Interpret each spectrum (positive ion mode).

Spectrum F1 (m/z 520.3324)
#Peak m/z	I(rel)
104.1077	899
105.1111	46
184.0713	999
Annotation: C26H51NO7P+; most likely C26H50NO7P as [M+H]+. No structure assigned. Likely class: Glycerophospholipids. Estimated probability 0.96. Retention 464 s. CE 20.
Peaks:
- 184.0713 C5H15NO4P+
- 104.1077 C5H14NO+

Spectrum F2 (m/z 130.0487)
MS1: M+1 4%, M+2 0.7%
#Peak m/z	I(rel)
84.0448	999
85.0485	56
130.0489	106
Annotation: C5H8NO3+; most likely C5H7NO3 as [M+H]+. No structure assigned. Likely class: Carboxylic acids and derivatives. Estimated probability 0.86. Retention 466 s. CE 20.
Chance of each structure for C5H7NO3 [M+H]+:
- Pyroglutamic acid, O=C1CCC(C(=O)O)N1, p=22%
- 4-hydroxy-2,3-dihydro-1H-pyrrole-2-carboxylic acid, O=C(O)C1CC(O)=CN1, p=7%
- 3,4-dihydro-2H-1,4-oxazine-3-carboxylic acid, O=C(O)C1COC=CN1, p=5%
- none of these, p=66%
Peaks:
- 130.0489 precursor
- 84.0448 C4H6NO+ (CH2O2 lost)

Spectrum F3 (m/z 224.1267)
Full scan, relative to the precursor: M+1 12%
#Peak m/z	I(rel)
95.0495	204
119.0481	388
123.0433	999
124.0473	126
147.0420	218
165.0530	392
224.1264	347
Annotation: Likely tyrosine betaine, C[N+](C)(C)C(Cc1ccc(O)cc1)C(=O)O (C12H18NO3, [M]+). Estimated probability 0.72. Retention 469 s. CE 20.
Chance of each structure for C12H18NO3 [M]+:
- tyrosine betaine, C[N+](C)(C)C(Cc1ccc(O)cc1)C(=O)O, p=72%
- none of these, p=28%
Peaks:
- 224.1264 precursor
- 165.0530 C9H9O3+ (C3H9N lost)
- 147.0420 C9H7O2+ (C3H11NO lost)
- 123.0433 C7H7O2+ (C5H11NO lost)
- 119.0481 C8H7O+ (C4H11NO2 lost)
- 95.0495 C6H7O+ (C6H11NO2 lost)

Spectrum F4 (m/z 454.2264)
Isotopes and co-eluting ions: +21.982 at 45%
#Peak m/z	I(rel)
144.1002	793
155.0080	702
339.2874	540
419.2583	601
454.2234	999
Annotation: The ion is C26H32NO6+. This scan alone may not settle the call. Some main peaks are unassigned, so the spectrum may be mixed. Retention 477 s. CE 20.

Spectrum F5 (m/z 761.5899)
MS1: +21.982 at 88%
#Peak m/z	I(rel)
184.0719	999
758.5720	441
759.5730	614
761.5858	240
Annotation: Tentative composition C42H83NO8P+. The selected precursor is its M+1 isotope peak. Retention 477 s. CE 20.

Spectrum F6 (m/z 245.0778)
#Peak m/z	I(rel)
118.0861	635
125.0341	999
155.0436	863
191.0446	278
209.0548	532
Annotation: Tentatively Pseudouridine, O=c1[nH]cc(C2OC(CO)C(O)C2O)c(=O)[nH]1 (C9H12N2O6, [M+H]+). Estimated probability 0.57. Retention 491 s. CE 20.
Chance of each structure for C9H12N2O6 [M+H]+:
- Pseudouridine, O=c1[nH]cc(C2OC(CO)C(O)C2O)c(=O)[nH]1, p=57%
- 5-(3,4,5-trihydroxyoxan-2-yl)-1H-pyrimidine-2,4-dione, O=c1[nH]cc(C2OCC(O)C(O)C2O)c(=O)[nH]1, p=8%
- none of these, p=35%
Peaks:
- 209.0548 C9H9N2O4+ (2 H2O lost)
- 191.0446 C9H7N2O3+ (3 H2O lost)
- 155.0436 C6H7N2O3+ (C3H6O3 lost)
- 125.0341 C5H5N2O2+ (C4H8O4 lost)

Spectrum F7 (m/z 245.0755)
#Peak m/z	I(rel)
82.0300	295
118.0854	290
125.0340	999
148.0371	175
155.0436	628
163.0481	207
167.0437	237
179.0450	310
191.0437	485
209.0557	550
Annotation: Likely Pseudouridine, O=c1[nH]cc(C2OC(CO)C(O)C2O)c(=O)[nH]1 (C9H12N2O6, [M+H]+). Likely class: Nucleoside and nucleotide analogues. This scan alone may not settle the call. Estimated probability 0.71. Retention 492 s. CE 20.
Chance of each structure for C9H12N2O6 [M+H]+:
- Pseudouridine, O=c1[nH]cc(C2OC(CO)C(O)C2O)c(=O)[nH]1, p=71%
- 5-(3,4,5-trihydroxyoxan-2-yl)-1H-pyrimidine-2,4-dione, O=c1[nH]cc(C2OCC(O)C(O)C2O)c(=O)[nH]1, p=6%
- O=C1C=NC(C2OC(CO)C(O)C2O)C(=O)N1, p=3%
- O=c1[nH]cc(C2(O)CC(O)C(CO)O2)c(=O)[nH]1, p=3%
- none of these, p=17%
Peaks:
- 209.0557 C9H9N2O4+ (2 H2O lost)
- 191.0437 C9H7N2O3+ (3 H2O lost)
- 179.0450 C8H7N2O3+ (CH6O3 lost)
- 167.0437 C7H7N2O3+ (C2H6O3 lost)
- 163.0481 C8H7N2O2+ (CH6O4 lost)
- 155.0436 C6H7N2O3+ (C3H6O3 lost)
- 125.0340 C5H5N2O2+ (C4H8O4 lost)
- 82.0300 C4H4NO+ (C5H9NO5 lost)

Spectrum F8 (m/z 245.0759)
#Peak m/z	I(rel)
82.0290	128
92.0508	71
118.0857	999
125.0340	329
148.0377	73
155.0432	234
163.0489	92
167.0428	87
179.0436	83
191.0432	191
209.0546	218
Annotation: Likely Pseudouridine, O=c1[nH]cc(C2OC(CO)C(O)C2O)c(=O)[nH]1 (C9H12N2O6, [M+H]+). Likely class: Nucleoside and nucleotide analogues. Estimated probability 0.74. Retention 499 s. CE 20.
Chance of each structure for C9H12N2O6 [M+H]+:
- Pseudouridine, O=c1[nH]cc(C2OC(CO)C(O)C2O)c(=O)[nH]1, p=74%
- 5-(3,4,5-trihydroxyoxan-2-yl)-1H-pyrimidine-2,4-dione, O=c1[nH]cc(C2OCC(O)C(O)C2O)c(=O)[nH]1, p=7%
- O=c1[nH]cc(C2(O)CC(O)C(CO)O2)c(=O)[nH]1, p=7%
- O=C1C=NC(C2OC(CO)C(O)C2O)C(=O)N1, p=4%
- none of these, p=8%
Peaks:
- 209.0546 C9H9N2O4+ (2 H2O lost)
- 191.0432 C9H7N2O3+ (3 H2O lost)
- 179.0436 C8H7N2O3+ (CH6O3 lost)
- 163.0489 C8H7N2O2+ (CH6O4 lost)
- 155.0432 C6H7N2O3+ (C3H6O3 lost)
- 148.0377 C8H6NO2+ (CH7NO4 lost)
- 125.0340 C5H5N2O2+ (C4H8O4 lost)
- 92.0508 C6H6N+ (C3H7NO6 lost)
- 82.0290 C4H4NO+ (C5H9NO5 lost)

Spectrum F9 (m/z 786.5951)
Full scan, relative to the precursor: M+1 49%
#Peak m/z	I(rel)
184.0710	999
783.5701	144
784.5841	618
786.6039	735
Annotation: Tentative composition C44H85NO8P+. Likely class: Glycerophospholipids. This scan alone may not settle the call. Estimated probability 0.81. Retention 510 s. CE 20.
Peaks:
- 786.6039 precursor
- 184.0710 C5H15NO4P+

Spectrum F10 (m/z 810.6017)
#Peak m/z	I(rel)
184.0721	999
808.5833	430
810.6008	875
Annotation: Probably PC 38:4, C46H84NO8P, as [M+H]+. This scan alone may not settle the call. Estimated probability 0.81. Retention 513 s. CE 20.
Peaks:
- 810.6008 precursor
- 184.0721 C5H15NO4P+

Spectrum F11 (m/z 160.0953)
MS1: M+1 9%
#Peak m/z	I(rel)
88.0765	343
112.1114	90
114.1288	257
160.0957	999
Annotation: The ion is C7H14NO3+. This scan alone may not settle the call. Retention 516 s. CE 20.

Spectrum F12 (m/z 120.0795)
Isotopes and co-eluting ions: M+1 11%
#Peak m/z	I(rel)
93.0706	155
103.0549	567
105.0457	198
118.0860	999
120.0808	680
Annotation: The ion is C8H10N+. This scan alone may not settle the call. Retention 529 s. CE 20.

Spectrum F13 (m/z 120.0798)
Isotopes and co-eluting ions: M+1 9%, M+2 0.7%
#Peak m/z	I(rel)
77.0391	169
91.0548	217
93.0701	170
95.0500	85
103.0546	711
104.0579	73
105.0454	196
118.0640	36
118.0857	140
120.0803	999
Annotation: The ion is C8H10N+. This scan alone may not settle the call. Estimated probability 0.92. Retention 531 s. CE 20.
Peaks:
- 120.0803 precursor
- 103.0546 C8H7+ (NH3 lost)
- 93.0701 C7H9+ (HCN lost)
- 91.0548 C7H7+ (CH3N lost)
- 77.0391 C6H5+ (C2H5N lost)

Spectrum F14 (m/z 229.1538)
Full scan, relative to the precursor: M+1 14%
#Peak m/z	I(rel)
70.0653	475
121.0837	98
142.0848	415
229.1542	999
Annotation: Tentative composition C11H21N2O3+. Likely class: Carboxylic acids and derivatives. Estimated probability 0.78. Retention 532 s. CE 20.
Peaks:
- 229.1542 precursor
- 142.0848 C7H12NO2+ (C4H9NO lost)
- 70.0653 C4H8N+ (C7H13NO3 lost)

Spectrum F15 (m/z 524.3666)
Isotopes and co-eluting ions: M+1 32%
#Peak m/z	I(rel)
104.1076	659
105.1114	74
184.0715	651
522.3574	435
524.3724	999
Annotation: The ion is C26H55NO7P+. Likely class: Glycerophospholipids. This scan alone may not settle the call. Estimated probability 0.97. Retention 532 s. CE 20.
Peaks:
- 524.3724 precursor
- 184.0715 C5H15NO4P+
- 104.1076 C5H14NO+

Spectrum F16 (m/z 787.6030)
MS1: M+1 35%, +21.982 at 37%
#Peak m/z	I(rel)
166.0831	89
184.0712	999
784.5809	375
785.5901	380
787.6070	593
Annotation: The ion is C44H85NO8P+. Likely class: Glycerophospholipids. The selected precursor is its M+1 isotope peak. Estimated probability 0.95. Retention 540 s. CE 20.

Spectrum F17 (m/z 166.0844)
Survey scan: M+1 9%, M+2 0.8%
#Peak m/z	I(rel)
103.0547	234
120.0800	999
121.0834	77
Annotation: C9H12NO2+; most likely C9H11NO2 as [M+H]+. No structure assigned. Estimated probability 0.88. Retention 540 s. CE 20.
Chance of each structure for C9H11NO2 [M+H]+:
- Phenylalanine, NC(Cc1ccccc1)C(=O)O, p=30%
- none of these, p=70%
Peaks:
- 120.0800 C8H10N+ (CH2O2 lost)
- 103.0547 C8H7+ (CH5NO2 lost)

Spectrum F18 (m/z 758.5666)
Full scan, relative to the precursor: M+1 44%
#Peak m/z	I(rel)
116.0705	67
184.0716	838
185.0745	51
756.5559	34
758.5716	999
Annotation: Tentative composition C42H81NO8P+. Estimated probability 0.82. Retention 544 s. CE 20.
Peaks:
- 758.5716 precursor
- 184.0716 C5H15NO4P+
- 116.0705 C5H10NO2+

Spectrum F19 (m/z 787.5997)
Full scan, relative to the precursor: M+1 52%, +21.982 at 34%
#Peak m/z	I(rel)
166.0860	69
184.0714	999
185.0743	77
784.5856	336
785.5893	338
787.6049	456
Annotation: Tentative composition C44H85NO8P+. The selected precursor is its M+1 isotope peak. Estimated probability 0.81. Retention 545 s. CE 20.

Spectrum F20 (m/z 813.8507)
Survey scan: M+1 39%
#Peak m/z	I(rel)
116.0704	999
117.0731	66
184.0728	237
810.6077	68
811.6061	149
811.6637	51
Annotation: Likely multiply charged ion. Another ion of the same compound would help confirm this. Estimated probability 0.90. Retention 549 s. CE 20.

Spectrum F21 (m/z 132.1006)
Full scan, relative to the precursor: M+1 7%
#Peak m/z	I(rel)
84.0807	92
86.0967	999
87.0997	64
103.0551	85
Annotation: Tentatively Leucine, CC(C)CC(N)C(=O)O or a related isomer (C6H13NO2, [M+H]+). Likely class: Carboxylic acids and derivatives. Estimated probability 0.58. Retention 550 s. CE 20.
Chance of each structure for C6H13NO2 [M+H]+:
- Leucine, CC(C)CC(N)C(=O)O, p=58%
- none of these, p=42%
Peaks:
- 86.0967 C5H12N+ (CH2O2 lost)
- 84.0807 C5H10N+ (CH4O2 lost)

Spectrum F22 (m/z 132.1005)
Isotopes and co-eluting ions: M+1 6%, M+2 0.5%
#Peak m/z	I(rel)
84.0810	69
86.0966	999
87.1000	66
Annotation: Tentatively Leucine, CC(C)CC(N)C(=O)O or a related isomer (C6H13NO2, [M+H]+). Likely class: Carboxylic acids and derivatives. Estimated probability 0.60. Retention 552 s. CE 20.
Chance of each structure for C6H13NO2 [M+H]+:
- Leucine, CC(C)CC(N)C(=O)O, p=60%
- Isoleucine, CCC(C)C(N)C(=O)O, p=9%
- none of these, p=31%
Peaks:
- 86.0966 C5H12N+ (CH2O2 lost)
- 84.0810 C5H10N+ (CH4O2 lost)

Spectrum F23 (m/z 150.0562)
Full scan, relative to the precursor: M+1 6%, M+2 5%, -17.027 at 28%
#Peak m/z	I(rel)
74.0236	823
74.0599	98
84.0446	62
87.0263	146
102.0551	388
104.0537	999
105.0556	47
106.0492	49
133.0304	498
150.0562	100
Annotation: Likely Methionine, CSCCC(N)C(=O)O (C5H11NO2S, [M+H]+). Likely class: Carboxylic acids and derivatives. Estimated probability 0.87. Retention 552 s. CE 20.
Chance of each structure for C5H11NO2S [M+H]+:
- Methionine, CSCCC(N)C(=O)O, p=87%
- none of these, p=13%
Peaks:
- 150.0562 precursor
- 133.0304 C5H9O2S+ (NH3 lost)
- 104.0537 C4H10NS+ (CH2O2 lost)
- 102.0551 C4H8NO2+ (CH4S lost)
- 87.0263 C4H7S+ (CH5NO2 lost)
- 84.0446 C4H6NO+ (CH6OS lost)
- 74.0599 C3H8NO+ (C2H4OS lost)
- 74.0236 C2H4NO2+ (C3H8S lost)

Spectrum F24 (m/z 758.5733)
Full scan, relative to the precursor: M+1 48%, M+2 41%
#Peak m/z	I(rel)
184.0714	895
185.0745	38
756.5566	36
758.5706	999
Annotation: C42H81NO8P+; most likely C42H80NO8P as [M+H]+. No structure assigned. Estimated probability 0.81. Retention 554 s. CE 20.
Peaks:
- 758.5706 precursor
- 184.0714 C5H15NO4P+

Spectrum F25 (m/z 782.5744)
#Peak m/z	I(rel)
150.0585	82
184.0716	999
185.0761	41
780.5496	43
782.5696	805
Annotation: C44H81NO8P+; most likely C44H80NO8P as [M+H]+. No structure assigned. Estimated probability 0.74. Retention 554 s. CE 20.
Peaks:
- 782.5696 precursor
- 184.0716 C5H15NO4P+

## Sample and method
Organism: Homo sapiens
Instrument: Bruker Impact II QqTOF
Method: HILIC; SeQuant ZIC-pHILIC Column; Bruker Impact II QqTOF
Material: serum
Clinical group: compensated NAFLD-related cirrhosis
Sample: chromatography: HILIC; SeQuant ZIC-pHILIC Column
Dataset: Cirrhosis-related metabolomics study
